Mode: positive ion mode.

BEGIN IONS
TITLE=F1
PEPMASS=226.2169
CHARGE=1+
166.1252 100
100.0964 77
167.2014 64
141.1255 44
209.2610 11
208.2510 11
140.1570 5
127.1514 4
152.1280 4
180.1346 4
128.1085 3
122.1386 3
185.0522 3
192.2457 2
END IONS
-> Ion formula probably C14H28NO+. A better scan would help confirm this. Eluted at 30.6 min.

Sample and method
Acquired on: LTQ Velos ETD
Run type: pooled QC
Method: lipidomics LC-MS/MS positive mode
Title: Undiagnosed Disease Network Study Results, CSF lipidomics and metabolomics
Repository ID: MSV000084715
